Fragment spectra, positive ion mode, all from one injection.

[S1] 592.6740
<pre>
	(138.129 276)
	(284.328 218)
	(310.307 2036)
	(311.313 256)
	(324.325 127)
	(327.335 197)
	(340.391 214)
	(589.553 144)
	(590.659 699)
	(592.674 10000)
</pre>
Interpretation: Tentative composition C41H86N+. A better scan would help confirm this. Retention 582 s.

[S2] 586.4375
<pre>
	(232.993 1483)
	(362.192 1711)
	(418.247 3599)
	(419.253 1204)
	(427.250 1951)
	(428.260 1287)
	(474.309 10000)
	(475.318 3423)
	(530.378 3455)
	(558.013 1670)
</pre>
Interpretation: Tentative composition C36H61NO3P+. A better scan would help confirm this. Retention 585 s.

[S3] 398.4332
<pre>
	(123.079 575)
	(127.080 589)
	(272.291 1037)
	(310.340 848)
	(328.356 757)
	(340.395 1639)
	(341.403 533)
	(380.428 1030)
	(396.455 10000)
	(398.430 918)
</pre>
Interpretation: Tentative composition C26H56NO+. A better scan would help confirm this. Much of the strong signal is not assigned to this ion. Retention 578 s.

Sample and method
The study covers: Trachymyrmex septentrionalis, Trichoderma sp. JKS1884
Instrument: maXis
Sample: material: ants; extract: dichloromethane:methanol 2:1; time: day 0; treatment: untreated (dry)
Study: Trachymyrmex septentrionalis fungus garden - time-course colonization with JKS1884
